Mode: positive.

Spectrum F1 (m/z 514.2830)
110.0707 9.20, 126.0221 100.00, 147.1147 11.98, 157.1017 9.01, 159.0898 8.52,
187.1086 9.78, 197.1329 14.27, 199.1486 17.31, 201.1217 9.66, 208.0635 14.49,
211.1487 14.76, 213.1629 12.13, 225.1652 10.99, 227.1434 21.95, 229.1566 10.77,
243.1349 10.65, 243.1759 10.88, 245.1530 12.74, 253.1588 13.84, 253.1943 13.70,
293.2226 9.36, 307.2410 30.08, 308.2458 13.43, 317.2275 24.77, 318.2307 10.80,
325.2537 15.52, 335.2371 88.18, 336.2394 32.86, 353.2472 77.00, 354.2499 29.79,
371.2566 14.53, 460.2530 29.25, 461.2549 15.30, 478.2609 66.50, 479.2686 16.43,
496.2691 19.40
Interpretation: [M+H]+ of C26H43NO7S; best candidate, uncertain: 7-oxo-taurodeoxycholate, CC(CCC(=O)NCCS(=O)(=O)O)C1CCC2C3C(=O)CC4CC(O)CCC4(C)C3CC(O)C12C. Class: Steroids and steroid derivatives. (p = 0.67). Observed at 4.1 min.
Peak formulas, by exact mass: m/z 126.0221 C2H8NO3S+ | m/z 157.1017 C12H13+ | m/z 197.1329 C15H17+ | m/z 199.1486 C15H19+ | m/z 208.0635 C7H14NO4S+ | m/z 211.1487 C16H19+ | m/z 213.1629 C16H21+ | m/z 227.1434 C16H19O+ | m/z 245.1530 C16H21O2+ | m/z 253.1588 C18H21O+ | m/z 253.1943 C19H25+ | m/z 307.2410 C23H31+ | m/z 335.2371 C24H31O+ | m/z 353.2472 C24H33O2+ | m/z 371.2566 C24H35O3+ | m/z 460.2530 C26H38NO4S+ | m/z 461.2549 C23H41O7S+ | m/z 478.2609 C26H40NO5S+ | m/z 479.2686 C26H41NO5S+•
Structure candidates for C26H43NO7S [M+H]+, most likely first: 7-oxo-taurodeoxycholate, CC(CCC(=O)NCCS(=O)(=O)O)C1CCC2C3C(=O)CC4CC(O)CCC4(C)C3CC(O)C12C 0.67 | something else 0.33

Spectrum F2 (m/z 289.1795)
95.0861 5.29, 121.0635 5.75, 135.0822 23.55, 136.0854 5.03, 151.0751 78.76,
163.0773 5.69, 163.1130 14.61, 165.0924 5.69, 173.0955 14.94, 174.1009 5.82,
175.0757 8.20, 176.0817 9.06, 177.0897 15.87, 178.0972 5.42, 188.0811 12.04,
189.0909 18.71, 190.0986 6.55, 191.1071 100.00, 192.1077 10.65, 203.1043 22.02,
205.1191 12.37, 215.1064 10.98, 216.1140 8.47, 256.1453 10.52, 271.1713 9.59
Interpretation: Likely formula C18H24O3 ([M+H]+, ion C18H25O3+). (p = 0.85). Observed at 4.6 min.
Peak formulas, by exact mass: m/z 95.0861 C7H11+ | m/z 151.0751 C9H11O2+ | m/z 173.0955 C12H13O+ | m/z 175.0757 C11H11O2+ | m/z 189.0909 C12H13O2+ | m/z 191.1071 C12H15O2+ | m/z 215.1064 C14H15O2+ | m/z 256.1453 C17H20O2+•

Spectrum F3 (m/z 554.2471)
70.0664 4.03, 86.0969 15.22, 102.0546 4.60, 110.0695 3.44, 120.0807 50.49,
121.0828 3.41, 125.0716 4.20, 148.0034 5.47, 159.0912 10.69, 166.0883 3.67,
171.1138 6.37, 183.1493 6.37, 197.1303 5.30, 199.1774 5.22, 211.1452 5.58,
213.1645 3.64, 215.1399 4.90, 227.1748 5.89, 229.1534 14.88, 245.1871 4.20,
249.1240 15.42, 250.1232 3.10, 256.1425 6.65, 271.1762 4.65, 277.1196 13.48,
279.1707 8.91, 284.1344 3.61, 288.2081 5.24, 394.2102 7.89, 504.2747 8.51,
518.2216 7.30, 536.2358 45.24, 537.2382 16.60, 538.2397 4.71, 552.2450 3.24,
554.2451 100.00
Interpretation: Losses from the precursor: H2O to 536.2358. Small ions: 159.0912 C10H11N2+, 102.0546 C4H8NO2+, 86.0969 C5H12N+. Possible markers: 159.0912 (tryptophan immonium), 86.0969 (leucine or isoleucine immonium). Observed at 4.1 min.

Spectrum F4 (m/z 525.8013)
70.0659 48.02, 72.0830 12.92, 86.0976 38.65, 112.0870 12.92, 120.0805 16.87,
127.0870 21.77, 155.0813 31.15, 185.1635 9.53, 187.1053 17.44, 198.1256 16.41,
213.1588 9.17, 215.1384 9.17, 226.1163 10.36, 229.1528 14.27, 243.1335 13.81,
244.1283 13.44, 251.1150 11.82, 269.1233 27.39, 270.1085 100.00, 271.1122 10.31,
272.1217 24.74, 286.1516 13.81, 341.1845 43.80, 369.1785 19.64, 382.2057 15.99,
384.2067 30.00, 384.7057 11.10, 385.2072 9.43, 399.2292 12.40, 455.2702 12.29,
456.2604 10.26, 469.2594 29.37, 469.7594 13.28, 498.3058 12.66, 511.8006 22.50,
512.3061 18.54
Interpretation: Small ions: 155.0813 C7H11N2O2+, 127.0870 C6H11N2O+, 112.0870 C5H10N3+. Observed at 4.1 min.

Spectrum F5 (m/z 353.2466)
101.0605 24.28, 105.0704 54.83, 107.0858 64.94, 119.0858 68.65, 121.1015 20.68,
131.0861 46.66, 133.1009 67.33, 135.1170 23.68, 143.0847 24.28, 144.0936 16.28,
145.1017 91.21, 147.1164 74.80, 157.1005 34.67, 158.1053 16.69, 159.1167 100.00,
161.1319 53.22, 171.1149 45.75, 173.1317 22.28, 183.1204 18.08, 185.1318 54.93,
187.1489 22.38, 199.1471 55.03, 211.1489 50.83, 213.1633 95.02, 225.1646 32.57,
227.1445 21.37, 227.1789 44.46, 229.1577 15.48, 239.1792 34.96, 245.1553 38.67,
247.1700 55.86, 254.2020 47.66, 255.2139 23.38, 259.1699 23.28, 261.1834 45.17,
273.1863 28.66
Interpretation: Ion formula probably C24H33O2+. A better scan would help confirm this. (p = 0.50). Observed at 5.2 min.
Peak formulas, by exact mass: m/z 101.0605 C5H9O2+ | m/z 105.0704 C8H9+ | m/z 107.0858 C8H11+ | m/z 119.0858 C9H11+ | m/z 121.1015 C9H13+ | m/z 131.0861 C10H11+ | m/z 133.1009 C10H13+ | m/z 135.1170 C10H15+ | m/z 143.0847 C11H11+ | m/z 144.0936 C11H12+• | m/z 145.1017 C11H13+ | m/z 147.1164 C11H15+ | m/z 157.1005 C12H13+ | m/z 159.1167 C12H15+ | m/z 161.1319 C12H17+ | m/z 173.1317 C13H17+ | m/z 185.1318 C14H17+ | m/z 187.1489 C14H19+ | m/z 199.1471 C15H19+ | m/z 211.1489 C16H19+ | m/z 213.1633 C16H21+ | m/z 227.1789 C17H23+ | m/z 229.1577 C16H21O+ | m/z 239.1792 C18H23+ | m/z 247.1700 C16H23O2+ | m/z 254.2020 C19H26+• | m/z 259.1699 C17H23O2+

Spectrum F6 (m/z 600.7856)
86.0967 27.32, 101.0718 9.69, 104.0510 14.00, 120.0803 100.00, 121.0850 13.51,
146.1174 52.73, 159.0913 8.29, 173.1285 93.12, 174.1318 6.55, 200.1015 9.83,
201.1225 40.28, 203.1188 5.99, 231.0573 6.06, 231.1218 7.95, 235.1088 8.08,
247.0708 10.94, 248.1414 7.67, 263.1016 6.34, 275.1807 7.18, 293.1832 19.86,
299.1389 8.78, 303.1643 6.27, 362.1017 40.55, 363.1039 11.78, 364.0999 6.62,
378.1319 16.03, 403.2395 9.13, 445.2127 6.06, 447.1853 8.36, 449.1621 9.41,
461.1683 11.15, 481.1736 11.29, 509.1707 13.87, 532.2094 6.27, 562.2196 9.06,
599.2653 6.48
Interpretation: Small ions: 173.1285 C8H17N2O2+, 159.0913 C10H11N2+, 146.1174 C7H16NO2+, 86.0967 C5H12N+. Possible markers: 86.0967 (leucine or isoleucine immonium). Observed at 4.7 min.

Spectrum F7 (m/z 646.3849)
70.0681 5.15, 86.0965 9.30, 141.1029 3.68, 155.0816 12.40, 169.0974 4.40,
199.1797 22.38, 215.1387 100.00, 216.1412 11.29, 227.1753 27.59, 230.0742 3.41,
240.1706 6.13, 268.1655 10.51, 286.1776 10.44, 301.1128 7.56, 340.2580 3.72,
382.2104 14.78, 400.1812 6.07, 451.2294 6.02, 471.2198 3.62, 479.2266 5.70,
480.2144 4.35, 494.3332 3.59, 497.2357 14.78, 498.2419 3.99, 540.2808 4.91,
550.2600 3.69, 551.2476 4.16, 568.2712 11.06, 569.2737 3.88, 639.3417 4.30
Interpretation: Small ions: 155.0816 C7H11N2O2+, 86.0965 C5H12N+. Observed at 4.2 min.

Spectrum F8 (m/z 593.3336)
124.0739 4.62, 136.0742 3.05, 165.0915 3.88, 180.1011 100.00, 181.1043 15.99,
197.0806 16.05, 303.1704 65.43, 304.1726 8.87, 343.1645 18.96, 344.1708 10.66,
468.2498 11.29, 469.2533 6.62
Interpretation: [M+H]+ of C33H44N4O6; best candidate, uncertain: Urobilinogen, CCC1=C(C)C(Cc2[nH]c(Cc3[nH]c(CC4NC(=O)C(C)=C4CC)c(C)c3CCC(=O)O)c(CCC(=O)O)c2C)NC1=O. Class: Tetrapyrroles and derivatives. (p = 0.64). Observed at 5.3 min.
Peak formulas, by exact mass: m/z 180.1011 C10H14NO2+ | m/z 197.0806 C10H13O4+ | m/z 303.1704 C17H23N2O3+ | m/z 343.1645 C19H23N2O4+ | m/z 468.2498 C26H34N3O5+
Structure candidates for C33H44N4O6 [M+H]+, most likely first: Urobilinogen, CCC1=C(C)C(Cc2[nH]c(Cc3[nH]c(CC4NC(=O)C(C)=C4CC)c(C)c3CCC(=O)O)c(CCC(=O)O)c2C)NC1=O 0.64 | CCC1=C(C)C(Cc2[nH]c(Cc3[nH]c(CC4NC(=O)C(CC)=C4C)c(C)c3CCC(=O)O)c(CCC(=O)O)c2C)NC1=O 0.06 | something else 0.30

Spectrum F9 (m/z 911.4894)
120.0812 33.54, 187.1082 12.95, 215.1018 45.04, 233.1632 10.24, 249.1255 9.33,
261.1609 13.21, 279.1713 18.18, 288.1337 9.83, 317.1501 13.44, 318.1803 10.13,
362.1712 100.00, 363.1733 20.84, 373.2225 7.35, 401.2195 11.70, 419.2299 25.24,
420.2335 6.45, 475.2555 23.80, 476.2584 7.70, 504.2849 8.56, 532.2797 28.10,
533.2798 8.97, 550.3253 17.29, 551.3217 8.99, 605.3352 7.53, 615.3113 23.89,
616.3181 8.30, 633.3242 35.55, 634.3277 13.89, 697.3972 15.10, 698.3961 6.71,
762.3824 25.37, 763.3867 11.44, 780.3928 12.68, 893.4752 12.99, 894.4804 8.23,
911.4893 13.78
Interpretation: Likely formula C45H66N8O12 ([M+H]+, ion C45H67N8O12+). (p = 0.73). Observed at 4.5 min.
Peak formulas, by exact mass: m/z 187.1082 C8H15N2O3+ | m/z 215.1018 C9H15N2O4+ | m/z 233.1632 C12H19N5+• | m/z 288.1337 C15H18N3O3+ | m/z 318.1803 C17H24N3O3+ | m/z 504.2849 C30H38N3O4+ | m/z 532.2797 C31H38N3O5+ | m/z 616.3181 C27H46N5O11+ | m/z 697.3972 C41H53N4O6+ | m/z 698.3961 C33H56N5O11+ | m/z 893.4752 C45H65N8O11+ | m/z 911.4893 C45H67N8O12+ precursor

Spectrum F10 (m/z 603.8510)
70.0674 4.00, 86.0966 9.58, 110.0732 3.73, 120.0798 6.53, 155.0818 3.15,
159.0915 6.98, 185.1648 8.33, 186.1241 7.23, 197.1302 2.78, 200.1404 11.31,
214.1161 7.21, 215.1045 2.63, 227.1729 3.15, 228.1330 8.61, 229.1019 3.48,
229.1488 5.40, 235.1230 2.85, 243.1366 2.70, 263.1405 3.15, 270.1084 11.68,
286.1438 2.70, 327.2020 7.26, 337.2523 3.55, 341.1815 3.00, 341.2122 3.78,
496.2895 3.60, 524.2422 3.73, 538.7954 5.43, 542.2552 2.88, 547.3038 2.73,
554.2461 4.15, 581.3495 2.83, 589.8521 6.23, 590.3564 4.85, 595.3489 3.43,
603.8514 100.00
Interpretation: Small ions: 159.0915 C10H11N2+, 155.0818 C7H11N2O2+, 86.0966 C5H12N+. Possible markers: 159.0915 (tryptophan immonium), 86.0966 (leucine or isoleucine immonium). Observed at 4.0 min.

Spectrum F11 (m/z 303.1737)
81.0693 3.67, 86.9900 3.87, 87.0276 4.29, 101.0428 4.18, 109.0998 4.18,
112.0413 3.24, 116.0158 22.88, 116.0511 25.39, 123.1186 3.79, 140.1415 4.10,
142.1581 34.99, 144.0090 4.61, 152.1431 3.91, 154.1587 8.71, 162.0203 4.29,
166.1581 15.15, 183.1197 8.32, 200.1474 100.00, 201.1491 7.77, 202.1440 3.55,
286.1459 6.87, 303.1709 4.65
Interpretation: [M+H]+ of C14H26N2O3S; probably 2-[(2-octyl-1,3-thiazolidine-4-carbonyl)amino]acetic acid, CCCCCCCCC1NC(C(=O)NCC(=O)O)CS1 or a near isomer. (p = 0.71). Observed at 5.1 min.
Peak formulas, by exact mass: m/z 101.0428 C5H9S+ | m/z 116.0158 C4H6NOS+ | m/z 142.1581 C9H20N+ | m/z 154.1587 C10H20N+ | m/z 166.1581 C11H20N+ | m/z 183.1197 C11H19S+ | m/z 200.1474 C11H22NS+ | m/z 286.1459 C14H24NO3S+ | m/z 303.1709 C14H27N2O3S+ precursor
Structure candidates for C14H26N2O3S [M+H]+, most likely first: 2-[(2-octyl-1,3-thiazolidine-4-carbonyl)amino]acetic acid, CCCCCCCCC1NC(C(=O)NCC(=O)O)CS1 0.71 | something else 0.29

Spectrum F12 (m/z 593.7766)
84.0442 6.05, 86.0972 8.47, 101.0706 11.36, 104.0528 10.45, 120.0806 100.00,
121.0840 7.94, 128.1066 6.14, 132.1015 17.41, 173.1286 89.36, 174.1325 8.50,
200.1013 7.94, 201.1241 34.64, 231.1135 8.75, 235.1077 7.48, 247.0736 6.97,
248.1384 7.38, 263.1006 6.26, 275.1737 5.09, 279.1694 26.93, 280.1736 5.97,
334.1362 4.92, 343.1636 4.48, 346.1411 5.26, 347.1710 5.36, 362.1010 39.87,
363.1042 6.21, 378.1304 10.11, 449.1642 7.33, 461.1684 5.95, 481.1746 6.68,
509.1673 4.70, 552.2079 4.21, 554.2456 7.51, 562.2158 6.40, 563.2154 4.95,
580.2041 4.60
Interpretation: Small ions: 173.1286 C8H17N2O2+, 132.1015 C6H14NO2+, 128.1066 C7H14NO+, 101.0706 C4H9N2O+, 84.0442 C4H6NO+. Observed at 4.4 min.

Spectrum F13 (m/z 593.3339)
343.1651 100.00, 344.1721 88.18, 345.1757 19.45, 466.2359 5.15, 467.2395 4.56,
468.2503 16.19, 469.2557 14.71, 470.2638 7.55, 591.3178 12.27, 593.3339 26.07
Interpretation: Likely formula C33H44N4O6 ([M+H]+, ion C33H45N4O6+). Class: Tetrapyrroles and derivatives. (p = 0.72). Observed at 4.2 min.
Peak formulas, by exact mass: m/z 343.1651 C19H23N2O4+ | m/z 344.1721 C19H24N2O4+• | m/z 466.2359 C31H32NO3+ | m/z 469.2557 C26H35N3O5+• | m/z 470.2638 C26H36N3O5+ | m/z 593.3339 C33H45N4O6+ precursor
Structure candidates for C33H44N4O6 [M+H]+, most likely first: CCC1=C(C)C(Cc2[nH]c(C=C3N=C(CC4NC(=O)C(C)C4CC)C(C)=C3CCC(=O)O)c(CCC(=O)O)c2C)NC1=O (in silico) 0.16 | something else 0.84

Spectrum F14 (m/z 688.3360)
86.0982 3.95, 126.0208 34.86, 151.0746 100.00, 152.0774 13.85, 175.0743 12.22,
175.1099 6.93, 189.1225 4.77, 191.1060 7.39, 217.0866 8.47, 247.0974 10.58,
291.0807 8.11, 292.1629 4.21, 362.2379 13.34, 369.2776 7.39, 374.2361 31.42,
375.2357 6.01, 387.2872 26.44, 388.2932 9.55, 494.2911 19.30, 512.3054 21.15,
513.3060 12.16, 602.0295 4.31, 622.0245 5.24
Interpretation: Ion formula probably C33H54NO12S+. (p = 0.67). Observed at 5.3 min.
Peak formulas, by exact mass: m/z 151.0746 C9H11O2+ | m/z 175.0743 C11H11O2+ | m/z 191.1060 C12H15O2+ | m/z 217.0866 C13H13O3+ | m/z 369.2776 C25H37O2+ | m/z 374.2361 C19H36NO4S+ | m/z 375.2357 C23H35O2S+ | m/z 513.3060 C27H45O9+
Structure candidates for C33H53NO12S [M+H]+, most likely first: Cc1c(OC2OC(C(=O)O)C(O)C(O)C2O)cc2c(c1C)OC(C)(CCCC(C)CCCC(C)CCC(=O)NCCS(=O)(=O)O)CC2 (in silico) 0.11 | something else 0.89

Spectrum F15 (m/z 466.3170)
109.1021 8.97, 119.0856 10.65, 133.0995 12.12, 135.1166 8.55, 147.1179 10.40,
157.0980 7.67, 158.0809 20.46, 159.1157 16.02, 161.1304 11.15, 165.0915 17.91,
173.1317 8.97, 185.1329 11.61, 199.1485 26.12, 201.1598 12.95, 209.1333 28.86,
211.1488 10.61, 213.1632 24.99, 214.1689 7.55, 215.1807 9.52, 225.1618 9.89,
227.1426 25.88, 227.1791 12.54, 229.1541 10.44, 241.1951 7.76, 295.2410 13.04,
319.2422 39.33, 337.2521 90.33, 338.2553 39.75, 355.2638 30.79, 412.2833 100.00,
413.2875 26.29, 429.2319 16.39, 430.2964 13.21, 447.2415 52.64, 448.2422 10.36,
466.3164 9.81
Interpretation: Likely glycocholic acid, CC(CCC(=O)NCC(=O)O)C1CCC2C3C(O)CC4CC(O)CCC4(C)C3CC(O)C12C (C26H43NO6, [M+H]+). Class: Steroids and steroid derivatives. (p = 0.84). Observed at 4.8 min.
Peak formulas, by exact mass: m/z 119.0856 C9H11+ | m/z 135.1166 C10H15+ | m/z 158.0809 C7H12NO3+ | m/z 165.0915 C10H13O2+ | m/z 173.1317 C13H17+ | m/z 185.1329 C14H17+ | m/z 199.1485 C15H19+ | m/z 209.1333 C16H17+ | m/z 211.1488 C16H19+ | m/z 213.1632 C16H21+ | m/z 227.1426 C16H19O+ | m/z 227.1791 C17H23+ | m/z 241.1951 C18H25+ | m/z 319.2422 C24H31+ | m/z 337.2521 C24H33O+ | m/z 355.2638 C24H35O2+ | m/z 412.2833 C26H38NO3+ | m/z 430.2964 C26H40NO4+ | m/z 466.3164 C26H44NO6+ precursor
Structure candidates for C26H43NO6 [M+H]+, most likely first: glycocholic acid, CC(CCC(=O)NCC(=O)O)C1CCC2C3C(O)CC4CC(O)CCC4(C)C3CC(O)C12C 0.84 | something else 0.16

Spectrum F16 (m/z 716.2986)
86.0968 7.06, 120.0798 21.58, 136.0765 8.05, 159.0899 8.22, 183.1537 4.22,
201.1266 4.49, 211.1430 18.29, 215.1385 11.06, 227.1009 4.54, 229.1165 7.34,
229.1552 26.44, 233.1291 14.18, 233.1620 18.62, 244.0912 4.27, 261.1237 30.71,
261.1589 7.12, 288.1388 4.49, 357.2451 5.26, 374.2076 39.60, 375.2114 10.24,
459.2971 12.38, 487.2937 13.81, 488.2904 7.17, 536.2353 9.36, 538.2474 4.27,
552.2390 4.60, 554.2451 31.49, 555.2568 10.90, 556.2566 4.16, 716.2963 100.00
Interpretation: Losses from the precursor: C6H10O5 to 554.2451, C6H12O6 to 536.2353. Small ions: 86.0968 C5H12N+. Possible markers: 86.0968 (leucine or isoleucine immonium). Observed at 4.2 min.

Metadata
Species: Mus musculus
Acquired on: impact
Method: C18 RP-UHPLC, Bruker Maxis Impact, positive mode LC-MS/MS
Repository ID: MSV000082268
